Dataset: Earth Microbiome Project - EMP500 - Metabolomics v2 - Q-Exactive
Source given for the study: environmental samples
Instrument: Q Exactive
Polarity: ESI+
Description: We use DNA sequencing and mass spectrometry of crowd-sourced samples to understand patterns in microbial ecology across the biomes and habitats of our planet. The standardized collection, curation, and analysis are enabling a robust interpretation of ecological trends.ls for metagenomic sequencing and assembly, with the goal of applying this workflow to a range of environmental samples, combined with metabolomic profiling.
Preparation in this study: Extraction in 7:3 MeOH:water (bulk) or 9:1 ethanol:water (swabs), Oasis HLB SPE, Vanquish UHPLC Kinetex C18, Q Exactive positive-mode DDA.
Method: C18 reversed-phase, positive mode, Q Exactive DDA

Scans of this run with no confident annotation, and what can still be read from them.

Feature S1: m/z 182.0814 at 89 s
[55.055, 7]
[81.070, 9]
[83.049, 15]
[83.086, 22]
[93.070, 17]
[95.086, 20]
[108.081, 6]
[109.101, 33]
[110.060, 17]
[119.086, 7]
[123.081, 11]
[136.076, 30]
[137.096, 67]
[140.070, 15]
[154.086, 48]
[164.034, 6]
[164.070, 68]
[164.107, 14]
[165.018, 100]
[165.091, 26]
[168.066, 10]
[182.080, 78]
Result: C9H12NO3+; most likely C9H11NO3 as [M+H]+. No structure assigned. Confidence 0.73.
Assigned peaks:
m/z 55.055 C4H7+
m/z 81.070 C6H9+
m/z 83.049 C5H7O+ (loss of C4H5NO2)
m/z 83.086 C6H11+ (loss of C3HNO3)
m/z 93.070 C7H9+ (loss of C2H3NO3)
m/z 95.086 C7H11+ (loss of C2HNO3)
m/z 108.081 C7H10N+ (loss of C2H2O3)
m/z 110.060 C6H8NO+ (loss of C3H4O2)
m/z 123.081 C8H11O+ (loss of CHNO2)
m/z 136.076 C8H10NO+ (loss of CH2O2)
m/z 140.070 C7H10NO2+ (loss of C2H2O)
m/z 154.086 C8H12NO2+ (loss of CO)
m/z 164.070 C9H10NO2+ (loss of H2O)
m/z 168.066 C8H10NO3+ (loss of CH2)
m/z 182.080 C9H12NO3+ (precursor)

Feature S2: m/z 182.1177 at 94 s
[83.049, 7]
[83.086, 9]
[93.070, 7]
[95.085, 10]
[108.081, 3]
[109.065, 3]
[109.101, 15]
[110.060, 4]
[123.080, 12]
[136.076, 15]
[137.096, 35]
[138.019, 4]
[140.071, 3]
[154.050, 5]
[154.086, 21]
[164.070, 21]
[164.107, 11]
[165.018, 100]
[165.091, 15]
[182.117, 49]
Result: C10H16NO2+; most likely C10H15NO2 as [M+H]+. No structure assigned. Confidence 0.72.
Assigned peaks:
m/z 83.049 C5H7O+ (loss of C5H9NO)
m/z 83.086 C6H11+ (loss of C4H5NO2)
m/z 93.070 C7H9+ (loss of C3H7NO2)
m/z 95.085 C7H11+ (loss of C3H5NO2)
m/z 109.101 C8H13+ (loss of C2H3NO2)
m/z 110.060 C6H8NO+ (loss of C4H8O)
m/z 123.080 C8H11O+ (loss of C2H5NO)
m/z 136.076 C8H10NO+ (loss of C2H6O)
m/z 137.096 C9H13O+ (loss of CH3NO)
m/z 154.086 C8H12NO2+ (loss of C2H4)
m/z 164.107 C10H14NO+ (loss of H2O)
m/z 165.091 C10H13O2+ (loss of NH3)
m/z 182.117 C10H16NO2+ (precursor)

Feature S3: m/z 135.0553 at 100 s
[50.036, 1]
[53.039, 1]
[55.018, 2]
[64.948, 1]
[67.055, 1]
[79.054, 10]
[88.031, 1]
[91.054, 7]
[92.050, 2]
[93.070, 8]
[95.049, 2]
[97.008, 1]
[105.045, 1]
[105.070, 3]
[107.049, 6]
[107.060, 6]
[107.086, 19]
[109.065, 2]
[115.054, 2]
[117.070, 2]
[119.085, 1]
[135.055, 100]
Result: C7H7N2O+; most likely C7H6N2O as [M+H]+. No structure assigned.

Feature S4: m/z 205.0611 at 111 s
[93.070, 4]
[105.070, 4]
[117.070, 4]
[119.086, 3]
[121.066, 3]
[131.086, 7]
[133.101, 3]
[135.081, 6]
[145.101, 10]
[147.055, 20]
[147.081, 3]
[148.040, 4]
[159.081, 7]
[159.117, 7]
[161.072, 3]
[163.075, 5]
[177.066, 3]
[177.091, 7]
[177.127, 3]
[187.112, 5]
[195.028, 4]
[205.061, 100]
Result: Tentative composition C10H9N2O3+. This ion alone may not settle the call.

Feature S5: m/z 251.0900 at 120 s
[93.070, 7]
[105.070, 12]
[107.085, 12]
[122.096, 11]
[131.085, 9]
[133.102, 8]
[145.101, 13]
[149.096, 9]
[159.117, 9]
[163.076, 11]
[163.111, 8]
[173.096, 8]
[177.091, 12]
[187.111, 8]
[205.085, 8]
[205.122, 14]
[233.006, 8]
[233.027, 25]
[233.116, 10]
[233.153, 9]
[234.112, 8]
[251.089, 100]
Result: Tentative composition C11H16NaO5+. This ion alone may not settle the call.

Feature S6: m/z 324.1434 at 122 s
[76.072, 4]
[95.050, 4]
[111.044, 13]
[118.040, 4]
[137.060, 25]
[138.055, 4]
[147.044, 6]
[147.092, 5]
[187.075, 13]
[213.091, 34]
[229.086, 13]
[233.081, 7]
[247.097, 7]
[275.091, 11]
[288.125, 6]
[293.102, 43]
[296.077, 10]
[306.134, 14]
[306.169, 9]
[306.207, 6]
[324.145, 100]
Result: Ranked ion formulas (unconfirmed): C16H22NO6+ (73% of fragment height). If right, neutral C16H21NO6, [M+H]+. If C16H22NO6+: fragments: 306.134 C16H20NO5+, 293.102 C15H17O6+, 275.091 C15H15O5+, 247.097 C14H15O4+, 233.081 C13H13O4+, 229.086 C14H13O3+, 213.091 C14H13O2+, 187.075 C12H11O2+, 147.044 C9H7O2+, 138.055 C7H8NO2+, 137.060 C8H9O2+, 111.044 C6H7O2+, 95.050 C6H7O+. Neutral losses: H2O to 306.134, CH5N to 293.102, C3H9NO2 to 233.081.

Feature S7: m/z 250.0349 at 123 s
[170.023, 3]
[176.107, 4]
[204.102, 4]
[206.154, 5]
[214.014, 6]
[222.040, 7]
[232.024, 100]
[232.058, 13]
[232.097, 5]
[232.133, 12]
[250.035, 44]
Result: Tentative composition C11H8NO6+. Confidence 0.81.
Assigned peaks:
m/z 222.040 C10H8NO5+ (loss of CO)
m/z 232.024 C11H6NO5+ (loss of H2O)
m/z 250.035 C11H8NO6+ (precursor)

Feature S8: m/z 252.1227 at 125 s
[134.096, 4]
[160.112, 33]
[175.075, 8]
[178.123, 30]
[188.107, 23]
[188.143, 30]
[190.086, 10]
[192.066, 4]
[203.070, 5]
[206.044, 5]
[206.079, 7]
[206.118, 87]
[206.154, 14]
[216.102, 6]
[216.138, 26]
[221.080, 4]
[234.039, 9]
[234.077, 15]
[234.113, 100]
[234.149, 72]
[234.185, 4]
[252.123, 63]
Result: C13H18NO4+; most likely C13H17NO4 as [M+H]+. No structure assigned. Confidence 0.80.
Assigned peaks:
m/z 134.096 C9H12N+
m/z 160.112 C11H14N+ (loss of C2H4O4)
m/z 175.075 C11H11O2+ (loss of C2H7NO2)
m/z 178.123 C11H16NO+ (loss of C2H2O3)
m/z 188.107 C12H14NO+ (loss of CH2O2 + H2O)
m/z 190.086 C11H12NO2+ (loss of C2H6O2)
m/z 192.066 C10H10NO3+ (loss of C3H8O)
m/z 203.070 C12H11O3+ (loss of CH7NO)
m/z 206.118 C12H16NO2+ (loss of CH2O2)
m/z 216.102 C13H14NO2+ (loss of 2 H2O)
m/z 234.113 C13H16NO3+ (loss of H2O)
m/z 252.123 C13H18NO4+ (precursor)

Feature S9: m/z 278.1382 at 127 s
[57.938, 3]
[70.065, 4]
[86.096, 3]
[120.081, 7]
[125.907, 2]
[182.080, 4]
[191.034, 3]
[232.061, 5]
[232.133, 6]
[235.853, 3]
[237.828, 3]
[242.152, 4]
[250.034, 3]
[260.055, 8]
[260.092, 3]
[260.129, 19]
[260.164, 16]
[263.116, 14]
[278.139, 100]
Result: Tentative composition C15H20NO4+.

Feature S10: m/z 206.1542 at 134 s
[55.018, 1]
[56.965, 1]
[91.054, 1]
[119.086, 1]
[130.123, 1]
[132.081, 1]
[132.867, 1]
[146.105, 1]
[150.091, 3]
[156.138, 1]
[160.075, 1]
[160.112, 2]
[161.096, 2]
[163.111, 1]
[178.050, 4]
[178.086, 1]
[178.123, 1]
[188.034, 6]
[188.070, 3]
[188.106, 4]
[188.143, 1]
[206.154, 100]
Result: Tentative composition C13H20NO+.

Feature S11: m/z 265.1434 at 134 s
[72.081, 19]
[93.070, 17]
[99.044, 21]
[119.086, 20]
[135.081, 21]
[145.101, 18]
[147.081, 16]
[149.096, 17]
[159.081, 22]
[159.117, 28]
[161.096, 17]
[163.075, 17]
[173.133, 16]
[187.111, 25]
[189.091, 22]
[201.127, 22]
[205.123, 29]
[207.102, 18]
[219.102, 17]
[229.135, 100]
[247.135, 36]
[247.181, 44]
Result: Composition C15H21O4+; not identified further. Confidence 1.00.
Assigned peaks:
m/z 93.070 C7H9+
m/z 99.044 C5H7O2+
m/z 119.086 C9H11+
m/z 135.081 C9H11O+
m/z 147.081 C10H11O+
m/z 149.096 C10H13O+
m/z 159.081 C11H11O+
m/z 161.096 C11H13O+
m/z 163.075 C10H11O2+
m/z 187.111 C13H15O+ (loss of C2H6O3)
m/z 189.091 C12H13O2+ (loss of C3H8O2)
m/z 201.127 C14H17O+ (loss of CH2O2 + H2O)
m/z 205.123 C13H17O2+ (loss of C2H4O2)
m/z 207.102 C12H15O3+ (loss of C3H6O)
m/z 219.102 C13H15O3+ (loss of C2H6O)

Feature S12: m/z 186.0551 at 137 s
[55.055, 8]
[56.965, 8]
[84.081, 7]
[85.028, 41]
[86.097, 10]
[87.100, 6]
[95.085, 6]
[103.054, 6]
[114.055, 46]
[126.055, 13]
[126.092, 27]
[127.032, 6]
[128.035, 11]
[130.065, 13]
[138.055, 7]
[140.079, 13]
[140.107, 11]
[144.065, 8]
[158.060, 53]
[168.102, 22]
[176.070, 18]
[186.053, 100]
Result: Ranked ion formulas (unconfirmed): C11H8NO2+ (43% of fragment height). If C11H8NO2+: fragments: 158.060 C10H8NO+, 130.065 C9H8N+, 103.054 C8H7+. Neutral losses: CO to 158.060.

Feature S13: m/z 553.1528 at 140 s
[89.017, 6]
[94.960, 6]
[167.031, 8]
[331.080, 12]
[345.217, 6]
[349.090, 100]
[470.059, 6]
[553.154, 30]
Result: Tentative composition C23H30NaO14+. Confidence 0.90.
Assigned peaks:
m/z 167.031 C6H8NaO4+
m/z 331.080 C15H16NaO7+
m/z 349.090 C15H18NaO8+
m/z 553.154 C23H30NaO14+ (precursor)

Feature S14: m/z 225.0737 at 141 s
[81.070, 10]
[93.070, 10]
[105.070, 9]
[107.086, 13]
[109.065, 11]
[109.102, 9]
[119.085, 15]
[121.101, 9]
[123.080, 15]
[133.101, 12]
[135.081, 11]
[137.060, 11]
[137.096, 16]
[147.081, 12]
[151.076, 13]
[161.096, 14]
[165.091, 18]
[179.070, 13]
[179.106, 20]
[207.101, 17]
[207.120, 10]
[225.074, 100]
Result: Tentative composition C9H14NaO5+. Confidence 0.54.
Assigned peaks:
m/z 81.070 C6H9+
m/z 93.070 C7H9+
m/z 105.070 C8H9+
m/z 107.086 C8H11+
m/z 109.065 C7H9O+
m/z 123.080 C8H11O+
m/z 137.060 C8H9O2+ (loss of CH5NaO3)
m/z 151.076 C9H11O2+ (loss of H3NaO3)
m/z 225.074 C9H14NaO5+ (precursor)

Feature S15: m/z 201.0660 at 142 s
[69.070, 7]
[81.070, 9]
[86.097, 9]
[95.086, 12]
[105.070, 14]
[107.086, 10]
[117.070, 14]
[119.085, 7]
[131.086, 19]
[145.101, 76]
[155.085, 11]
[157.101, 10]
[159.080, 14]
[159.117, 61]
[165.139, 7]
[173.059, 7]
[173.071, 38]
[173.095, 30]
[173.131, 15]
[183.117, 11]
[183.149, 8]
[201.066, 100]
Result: Neutral losses: CO to 173.071. By mass alone: 119.085 C9H11+, 117.070 C9H9+, 107.086 C8H11+, 105.070 C8H9+, 95.086 C7H11+, 81.070 C6H9+, 69.070 C5H9+.
